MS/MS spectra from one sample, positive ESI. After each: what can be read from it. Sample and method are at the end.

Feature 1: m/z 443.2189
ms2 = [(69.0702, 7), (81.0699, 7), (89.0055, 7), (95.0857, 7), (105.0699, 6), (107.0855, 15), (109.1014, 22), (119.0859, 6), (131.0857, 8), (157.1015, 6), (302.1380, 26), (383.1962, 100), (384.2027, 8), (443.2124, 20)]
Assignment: By mass alone: 157.1015 C12H13+, 119.0859 C9H11+, 109.1014 C8H13+, 107.0855 C8H11+, 105.0699 C8H9+, 95.0857 C7H11+, 81.0699 C6H9+, 69.0702 C5H9+. Tentative formulas, best first: C24H31N2O6+ (96% of fragment height). RT = 291 s

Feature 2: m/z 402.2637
ms2 = [(81.0700, 11, "C6H9+"), (93.0700, 8, "C7H9+"), (95.0855, 8, "C7H11+"), (109.1013, 12, "C8H13+"), (168.0656, 12, "C8H10NO3+"), (182.0814, 9, "C9H12NO3+"), (195.0887, 8, "C10H13NO3+•"), (196.0965, 12, "C10H14NO3+"), (198.0763, 12, "C9H12NO4+"), (220.0966, 11, "C12H14NO3+"), (222.1126, 8, "C12H16NO3+"), (262.1437, 7, "C15H20NO3+"), (370.2383, 28, "C23H32NO3+ (loss of CH4O)"), (402.2645, 100, "precursor")]
Assignment: Likely formula C24H35NO4 ([M+H]+, ion C24H36NO4+). RT = 293 s.
Candidates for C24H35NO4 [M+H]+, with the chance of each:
  CC=C(C)C(O)C(C)C=C(C)C=CCC(C)=CCc1cc(=O)c(OC)c(OC)[nH]1: 0.24
  CC=C(C)C(OC)C(C)C=C(C)C=CCC(C)=CCc1cc(O)c(O)c(OC)n1 (in silico): 0.07
  11-Demethylpiericidin A, CC=CC(O)C(C)C=C(C)C=CCC(C)=CCc1nc(OC)c(OC)c(O)c1C: 0.05
  not listed: 0.64

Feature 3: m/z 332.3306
ms2 = [(58.0656, 17, "C3H8N+"), (81.0701, 11, "C6H9+"), (91.0543, 53, "C7H7+"), (93.0699, 8, "C7H9+"), (95.0856, 11, "C7H11+"), (105.0700, 8, "C8H9+"), (107.0856, 9, "C8H11+"), (109.1013, 10, "C8H13+"), (119.0855, 8, "C9H11+"), (121.1012, 10, "C9H13+"), (131.0857, 8), (145.1013, 8), (240.2685, 26, "C16H34N+ (loss of C7H8)"), (332.3309, 100, "precursor")]
Assignment: [M]+ of C23H42N; probably Benzyl-dimethyl-tetradecylammonium, CCCCCCCCCCCCCC[N+](C)(C)Cc1ccccc1 or a near isomer. RT = 293 s.
Candidates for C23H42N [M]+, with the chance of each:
  Benzyl-dimethyl-tetradecylammonium, CCCCCCCCCCCCCC[N+](C)(C)Cc1ccccc1: 0.78
  not listed: 0.22

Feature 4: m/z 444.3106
ms2 = [(81.0700, 19, "C6H9+"), (91.0543, 16, "C7H7+"), (105.0699, 20, "C8H9+"), (109.1014, 38, "C8H13+"), (145.1013, 20), (197.1331, 18, "C15H17+"), (253.1949, 17, "C19H25+"), (287.1830, 17), (292.1687, 26), (302.1378, 38, "C17H20NO4+"), (366.2797, 52, "C25H36NO+ (loss of C2H6O3)"), (398.2487, 100), (398.3044, 17, "C26H40NO2+ (loss of CH2O2)"), (412.2884, 85)]
Assignment: Composition C27H42NO4+; not identified further. Class: Carboxylic acids and derivatives. A better scan would help confirm this. RT = 295 s

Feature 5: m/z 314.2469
ms2 = [(93.0699, 11, "C7H9+"), (95.0855, 12, "C7H11+"), (109.1012, 14, "C8H13+"), (132.0807, 16, "C9H10N+"), (144.0807, 18, "C10H10N+"), (145.1011, 11), (172.1120, 13, "C12H14N+"), (188.1433, 15, "C13H18N+"), (200.1432, 14, "C14H18N+"), (226.1590, 12, "C16H20N+ (loss of C5H12O)"), (243.1979, 13, "C17H25N+•"), (256.2058, 11, "C18H26N+ (loss of C3H6O)"), (282.2211, 43, "C20H28N+ (loss of CH4O)"), (314.2469, 100, "precursor")]
Assignment: Best ion formula, uncertain: C21H32NO+. RT = 296 s

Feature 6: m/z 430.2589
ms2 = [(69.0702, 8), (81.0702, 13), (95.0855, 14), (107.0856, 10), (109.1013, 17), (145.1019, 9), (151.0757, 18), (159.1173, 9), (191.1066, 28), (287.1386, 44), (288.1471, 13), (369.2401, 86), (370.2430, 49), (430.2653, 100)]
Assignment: By mass alone: 159.1173 C12H15+, 151.0757 C9H11O2+, 109.1013 C8H13+, 107.0856 C8H11+, 95.0855 C7H11+, 81.0702 C6H9+, 69.0702 C5H9+. RT = 297 s

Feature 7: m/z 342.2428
ms2 = [(69.0702, 13, "C5H9+"), (81.0700, 9, "C6H9+"), (109.1012, 14, "C8H13+"), (138.0549, 26, "C7H8NO2+"), (144.0807, 13, "C10H10N+"), (190.0862, 34, "C11H12NO2+"), (192.1018, 9, "C11H14NO2+"), (204.1020, 8, "C12H14NO2+"), (218.1176, 12, "C13H16NO2+"), (232.1325, 8, "C14H18NO2+"), (233.1409, 7, "C14H19NO2+•"), (282.2211, 11, "C20H28N+ (loss of C2H4O2)"), (286.1795, 8, "C18H24NO2+ (loss of C4H8)"), (342.2429, 100, "precursor")]
Assignment: Best ion formula, uncertain: C22H32NO2+. RT = 298 s

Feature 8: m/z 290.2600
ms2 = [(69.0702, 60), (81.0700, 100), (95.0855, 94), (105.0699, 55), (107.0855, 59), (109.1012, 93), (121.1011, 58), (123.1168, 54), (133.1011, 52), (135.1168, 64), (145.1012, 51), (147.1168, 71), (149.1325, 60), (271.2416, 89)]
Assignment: By mass alone: 149.1325 C11H17+, 147.1168 C11H15+, 135.1168 C10H15+, 133.1011 C10H13+, 123.1168 C9H15+, 121.1011 C9H13+, 109.1012 C8H13+, 107.0855 C8H11+, 105.0699 C8H9+, 95.0855 C7H11+, 81.0700 C6H9+, 69.0702 C5H9+. RT = 302 s

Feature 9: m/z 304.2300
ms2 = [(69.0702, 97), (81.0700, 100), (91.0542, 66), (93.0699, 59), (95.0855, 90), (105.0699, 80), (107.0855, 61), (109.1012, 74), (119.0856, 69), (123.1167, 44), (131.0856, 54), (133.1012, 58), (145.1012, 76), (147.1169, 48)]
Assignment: By mass alone: 95.0855 C7H11+, 93.0699 C7H9+, 91.0542 C7H7+, 81.0700 C6H9+, 69.0702 C5H9+. Possible markers: 91.0542 (benzyl or tropylium). Tentative formulas, best first: C16H34NO2S+ (96% of fragment height). RT = 303 s

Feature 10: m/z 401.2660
ms2 = [(67.0544, 3, "C5H7+"), (81.0697, 4, "C6H9+"), (93.0695, 3, "C7H9+"), (95.0852, 4, "C7H11+"), (101.0706, 4), (109.1013, 17, "C8H13+"), (232.1324, 3), (234.1471, 3), (322.2153, 4, "C19H30O4+•"), (344.2233, 5), (368.2234, 5), (369.2239, 3), (383.2751, 3), (401.2652, 100, "precursor")]
Assignment: Best ion formula, uncertain: C23H38NaO4+. RT = 304 s

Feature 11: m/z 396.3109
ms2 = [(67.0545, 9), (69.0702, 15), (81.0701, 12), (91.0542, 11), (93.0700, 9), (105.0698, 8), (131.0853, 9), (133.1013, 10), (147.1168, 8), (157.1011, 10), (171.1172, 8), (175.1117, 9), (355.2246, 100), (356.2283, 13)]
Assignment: Best ion formula, uncertain: C23H42NO4+. Some main peaks are unassigned, so the spectrum may be mixed. RT = 304 s

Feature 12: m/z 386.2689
ms2 = [(95.0856, 6, "C7H11+"), (109.1012, 12, "C8H13+"), (152.0706, 7, "C8H10NO2+"), (204.1019, 23, "C12H14NO2+"), (216.1021, 31, "C13H14NO2+"), (244.1332, 10, "C15H18NO2+"), (245.1403, 6, "C15H19NO2+•"), (260.1641, 12, "C16H22NO2+"), (270.2209, 7, "C19H28N+"), (272.1645, 11, "C17H22NO2+"), (298.1795, 11, "C19H24NO2+ (loss of C5H12O)"), (315.2188, 18, "C20H29NO2+•"), (354.2430, 44, "C23H32NO2+ (loss of CH4O)"), (386.2697, 100, "precursor")]
Assignment: Likely formula C24H35NO3 ([M+H]+, ion C24H36NO3+). RT = 305 s.
Candidates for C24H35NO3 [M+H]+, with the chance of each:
  Ascosalipyrrolidinone B, CC=C(C)C1C(C)=CC2CC(C)CC(C)C2C1C(=O)C1=CC(C)(OC)NC1=O: 0.06
  CC=C(C)C(CC=C(C)CC=CC(C)=CCc1nc(OC)cc(O)c1C)OC (in silico): 0.04
  not listed: 0.90

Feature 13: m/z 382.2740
ms2 = [(81.0700, 3, "C6H9+"), (109.1012, 9, "C8H13+"), (226.1593, 3, "C16H20N+"), (228.1748, 7, "C16H22N+"), (230.1174, 7, "C14H16NO2+"), (232.1329, 3, "C14H18NO2+"), (244.1330, 8, "C15H18NO2+"), (258.1483, 4, "C16H20NO2+"), (272.1634, 5, "C17H22NO2+"), (273.1720, 49, "C17H23NO2+•"), (274.1772, 5), (326.2109, 9, "C21H28NO2+ (loss of C4H8)"), (341.2098, 14), (382.2744, 100, "precursor")]
Assignment: Best ion formula, uncertain: C25H36NO2+. RT = 305 s

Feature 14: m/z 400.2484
ms2 = [(81.0700, 26, "C6H9+"), (85.0649, 25, "C5H9O+"), (109.1012, 46, "C8H13+"), (145.1010, 19), (195.1171, 23, "C15H15+"), (197.1324, 18, "C15H17+"), (241.1953, 18, "C18H25+"), (251.1796, 37, "C19H23+"), (256.1697, 34, "C17H22NO+"), (270.1849, 26, "C18H24NO+"), (322.2164, 100, "C22H28NO+ (loss of C2H6O3)"), (340.2277, 27, "C22H30NO2+ (loss of C2H4O2)"), (368.2224, 92, "C23H30NO3+ (loss of CH4O)"), (400.2462, 25, "precursor")]
Assignment: Likely formula C24H33NO4 ([M+H]+, ion C24H34NO4+). RT = 306 s.
Candidates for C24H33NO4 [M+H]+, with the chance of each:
  Spiramine A, C=C1C2CCC3(C4CC5C6(C)CCCC5(C(O4)N4CCOC46)C3C2)C1OC(C)=O: 0.38
  C=C1C2CC3(C1O)C1CC4C5(C)CCC(OC(C)=O)C4(C1N(CC)C5)C3CC2=O: 0.14
  not listed: 0.48

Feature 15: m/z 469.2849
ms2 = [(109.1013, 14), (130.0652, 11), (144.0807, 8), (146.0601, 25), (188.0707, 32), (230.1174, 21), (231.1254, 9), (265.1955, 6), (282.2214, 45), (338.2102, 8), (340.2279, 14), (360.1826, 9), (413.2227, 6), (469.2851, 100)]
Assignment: Losses from the precursor: C4H8 to 413.2227. By mass alone: 144.0807 C10H10N+, 130.0652 C9H8N+, 109.1013 C8H13+. Possible markers: 130.0652 (indole methylene). Tentative formulas, best first: C31H37N2O2+ (93% of fragment height). RT = 308 s

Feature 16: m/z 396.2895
ms2 = [(69.0701, 4, "C5H9+"), (109.1013, 12, "C8H13+"), (186.1278, 6, "C13H16N+"), (225.1512, 6, "C16H19N+•"), (231.1258, 8, "C14H17NO2+•"), (242.1902, 12, "C17H24N+"), (258.1491, 8, "C16H20NO2+"), (272.1646, 4, "C17H22NO2+"), (286.1804, 4, "C18H24NO2+"), (287.1875, 39, "C18H25NO2+•"), (288.1457, 5), (340.2272, 11, "C22H30NO2+ (loss of C4H8)"), (355.2249, 8), (396.2899, 100, "precursor")]
Assignment: Best ion formula, uncertain: C26H38NO2+. Possibly formed in the source. RT = 311 s

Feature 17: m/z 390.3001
ms2 = [(57.0703, 17, "C4H9+"), (59.0608, 5), (69.0702, 5, "C5H9+"), (71.0858, 17, "C5H11+"), (81.0701, 8, "C6H9+"), (109.1011, 11, "C8H13+"), (131.0855, 5), (149.0234, 100, "C8H5O3+"), (157.1008, 4, "C12H13+"), (167.0340, 14), (173.1324, 5, "C13H17+"), (183.1171, 4, "C14H15+"), (201.1649, 5), (267.2122, 9)]
Assignment: Best ion formula, uncertain: C24H40NO3+. A better scan would help confirm this. RT = 313 s

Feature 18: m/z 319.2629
ms2 = [(67.0545, 52, "C5H7+"), (69.0702, 36, "C5H9+"), (79.0543, 45, "C6H7+"), (81.0700, 59, "C6H9+"), (91.0543, 30, "C7H7+"), (93.0699, 100, "C7H9+"), (95.0856, 65, "C7H11+"), (105.0700, 45, "C8H9+"), (107.0856, 62, "C8H11+"), (109.1017, 36, "C8H13+"), (119.0857, 32, "C9H11+"), (121.1011, 65, "C9H13+"), (135.1170, 40, "C10H15+"), (319.2632, 55, "precursor")]
Assignment: A weak lead: FA 20:3;O methyl ester, C21H36O3, [M+H-H2O]+. RT = 315 s

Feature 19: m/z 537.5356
ms2 = [(281.2948, 32, "C18H37N2+"), (282.2784, 100, "C18H36NO+"), (283.2815, 9), (299.3051, 21, "C18H39N2O+"), (300.3082, 2), (537.5359, 6, "precursor")]
Assignment: [M+H]+ of C34H68N2O2; a weak lead is N-[2-(hexadecanoylamino)ethyl]hexadecanamide, CCCCCCCCCCCCCCCC(=O)NCCNC(=O)CCCCCCCCCCCCCCC or something close to it. Class: Fatty Acyls. RT = 316 s.
Candidates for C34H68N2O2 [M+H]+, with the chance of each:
  N-[2-(hexadecanoylamino)ethyl]hexadecanamide, CCCCCCCCCCCCCCCC(=O)NCCNC(=O)CCCCCCCCCCCCCCC: 0.68
  not listed: 0.32

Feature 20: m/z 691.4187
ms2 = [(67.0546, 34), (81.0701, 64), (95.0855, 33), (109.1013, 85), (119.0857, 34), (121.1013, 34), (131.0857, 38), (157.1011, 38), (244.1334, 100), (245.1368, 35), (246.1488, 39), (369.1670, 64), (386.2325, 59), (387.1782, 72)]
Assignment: By mass alone: 157.1011 C12H13+, 121.1013 C9H13+, 119.0857 C9H11+, 109.1013 C8H13+, 95.0855 C7H11+, 81.0701 C6H9+, 67.0546 C5H7+. RT = 316 s

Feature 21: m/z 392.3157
ms2 = [(57.0704, 13, "C4H9+"), (69.0703, 12, "C5H9+"), (71.0858, 14, "C5H11+"), (81.0699, 16, "C6H9+"), (95.0856, 12, "C7H11+"), (109.1014, 26, "C8H13+"), (119.0858, 11, "C9H11+"), (143.0858, 12, "C11H11+"), (145.1012, 44), (149.0234, 100, "C8H5O3+"), (150.0267, 18), (173.0962, 42, "C12H13O+"), (269.1904, 11), (297.1843, 27)]
Assignment: Best ion formula, uncertain: C24H42NO3+. RT = 318 s

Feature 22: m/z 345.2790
ms2 = [(67.0546, 50, "C5H7+"), (69.0702, 43, "C5H9+"), (81.0701, 60, "C6H9+"), (91.0543, 50, "C7H7+"), (93.0699, 44, "C7H9+"), (95.0855, 58, "C7H11+"), (105.0699, 99, "C8H9+"), (119.0855, 59, "C9H11+"), (131.0855, 78), (133.1012, 56, "C10H13+"), (143.0857, 31, "C11H11+"), (145.1010, 60), (159.1165, 31, "C12H15+"), (345.2792, 100, "precursor")]
Assignment: Probably FA 22:4;O methyl ester, C23H38O3, as [M+H-H2O]+. RT = 324 s

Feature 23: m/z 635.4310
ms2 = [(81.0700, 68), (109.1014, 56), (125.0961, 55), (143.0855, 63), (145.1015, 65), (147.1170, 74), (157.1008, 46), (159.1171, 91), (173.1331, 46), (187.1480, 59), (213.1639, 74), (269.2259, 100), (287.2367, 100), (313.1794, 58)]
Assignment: By mass alone: 173.1331 C13H17+, 159.1171 C12H15+, 157.1008 C12H13+, 147.1170 C11H15+, 143.0855 C11H11+, 125.0961 C8H13O+, 109.1014 C8H13+, 81.0700 C6H9+. Tentative formulas, best first: C40H59O6+ (100% of fragment height). RT = 326 s

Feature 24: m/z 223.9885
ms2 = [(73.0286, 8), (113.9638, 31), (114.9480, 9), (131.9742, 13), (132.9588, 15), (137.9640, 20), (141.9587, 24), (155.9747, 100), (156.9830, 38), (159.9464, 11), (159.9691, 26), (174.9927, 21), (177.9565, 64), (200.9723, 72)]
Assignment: Likely inorganic or metal-containing ion. RT = 328 s

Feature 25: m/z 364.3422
ms2 = [(57.0704, 27, "C4H9+"), (69.0701, 1), (71.0858, 24, "C5H11+"), (73.0288, 12, "C3H5O2+"), (85.1012, 17, "C6H13+"), (89.0598, 100), (95.0854, 1), (97.1013, 2), (107.0703, 6, "C4H11O3+"), (133.0860, 21), (151.0966, 64, "C6H15O4+"), (296.0279, 1), (314.1715, 1), (347.3164, 10, "C20H43O4+ (loss of NH3)")]
Assignment: [M+NH4]+ of C20H42O4; probably 2-[2-(2-tetradecoxyethoxy)ethoxy]ethanol, CCCCCCCCCCCCCCOCCOCCOCCO or a near isomer. Class: Organooxygen compounds. RT = 328 s.
Candidates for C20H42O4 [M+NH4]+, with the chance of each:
  2-[2-(2-tetradecoxyethoxy)ethoxy]ethanol, CCCCCCCCCCCCCCOCCOCCOCCO: 0.71
  not listed: 0.29

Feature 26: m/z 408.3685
ms2 = [(55.0547, 20, "C4H7+"), (57.0704, 42, "C4H9+"), (67.0545, 68, "C5H7+"), (71.0858, 35, "C5H11+"), (73.0287, 38, "C3H5O2+"), (79.0544, 47, "C6H7+"), (81.0699, 64, "C6H9+"), (89.0596, 100), (91.0541, 38, "C7H7+"), (93.0698, 58, "C7H9+"), (95.0855, 54, "C7H11+"), (109.1010, 20, "C8H13+"), (133.0858, 56), (195.1226, 80, "C8H19O5+")]
Assignment: [M+NH4]+ of C22H46O5; a weak lead is 1-[2-[2-[2-(2-methoxyethoxy)ethoxy]ethoxy]ethoxy]tridecane, CCCCCCCCCCCCCOCCOCCOCCOCCOC or something close to it. Class: Organooxygen compounds. A better scan would help confirm this. RT = 329 s.
Candidates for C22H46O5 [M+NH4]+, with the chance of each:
  1-[2-[2-[2-(2-methoxyethoxy)ethoxy]ethoxy]ethoxy]tridecane, CCCCCCCCCCCCCOCCOCCOCCOCCOC: 0.62
  2-[2-[2-(2-tetradecoxyethoxy)ethoxy]ethoxy]ethanol, CCCCCCCCCCCCCCOCCOCCOCCOCCO: 0.04
  not listed: 0.34

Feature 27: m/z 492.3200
ms2 = [(57.0704, 11, "C4H9+"), (85.0286, 1), (251.0466, 49, "C12H12O4P+"), (252.0497, 3), (307.1087, 63, "C16H20O4P+"), (308.1124, 4), (363.1723, 100, "C20H28O4P+"), (364.1749, 13), (419.2348, 44, "C24H36O4P+ (loss of C4H11N)"), (420.2381, 5), (475.2972, 13, "C28H44O4P+ (loss of NH3)"), (476.3011, 3)]
Assignment: Tentatively bis(2,4-ditert-butylphenyl) hydrogen phosphate, CC(C)(C)c1ccc(OP(=O)(O)Oc2ccc(C(C)(C)C)cc2C(C)(C)C)c(C(C)(C)C)c1 (C28H43O4P, [M+NH4]+). Class: Organic phosphoric acids and derivatives. RT = 330 s.
Candidates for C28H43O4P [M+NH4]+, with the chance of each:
  bis(2,4-ditert-butylphenyl) hydrogen phosphate, CC(C)(C)c1ccc(OP(=O)(O)Oc2ccc(C(C)(C)C)cc2C(C)(C)C)c(C(C)(C)C)c1: 0.64
  bis(2,6-ditert-butylphenyl) hydrogen phosphate, CC(C)(C)c1cccc(C(C)(C)C)c1OP(=O)(O)Oc1c(C(C)(C)C)cccc1C(C)(C)C: 0.04
  bis(3,5-ditert-butylphenyl) hydrogen phosphate, CC(C)(C)c1cc(OP(=O)(O)Oc2cc(C(C)(C)C)cc(C(C)(C)C)c2)cc(C(C)(C)C)c1: 0.03
  not listed: 0.29

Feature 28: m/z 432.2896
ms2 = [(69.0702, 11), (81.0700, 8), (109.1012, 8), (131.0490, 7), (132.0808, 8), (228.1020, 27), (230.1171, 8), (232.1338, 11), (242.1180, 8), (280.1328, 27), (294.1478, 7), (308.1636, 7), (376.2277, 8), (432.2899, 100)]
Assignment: Losses from the precursor: C4H8 to 376.2277. Tentative formulas, best first: C29H38NO2+ (100% of fragment height). Assuming C29H38NO2+: peaks explained: 376.2277 C25H30NO2+, 308.1636 C20H22NO2+, 294.1478 C19H20NO2+, 280.1328 C18H18NO2+, 242.1180 C15H16NO2+, 232.1338 C14H18NO2+, 230.1171 C14H16NO2+, 228.1020 C14H14NO2+, 132.0808 C9H10N+, 131.0490 C9H7O+, 109.1012 C8H13+, 81.0700 C6H9+, 69.0702 C5H9+. RT = 330 s

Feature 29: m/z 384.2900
ms2 = [(80.9480, 7), (81.0701, 7, "C6H9+"), (95.0857, 8, "C7H11+"), (109.1011, 19, "C8H13+"), (128.1071, 8, "C7H14NO+"), (180.1014, 29, "C10H14NO2+"), (230.1179, 6, "C14H16NO2+"), (232.1335, 32, "C14H18NO2+"), (260.1648, 8, "C16H22NO2+"), (273.1725, 29, "C17H23NO2+•"), (274.1758, 35), (275.1808, 8), (327.2160, 6), (384.2898, 100, "precursor")]
Assignment: Best ion formula, uncertain: C25H38NO2+. A better scan would help confirm this. RT = 331 s

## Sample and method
Source given for the study: environmental samples
Instrument: Q Exactive
Preparation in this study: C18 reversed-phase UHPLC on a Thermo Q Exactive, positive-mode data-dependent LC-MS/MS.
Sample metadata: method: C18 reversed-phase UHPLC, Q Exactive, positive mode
Project: EMP 500 Metabolomics
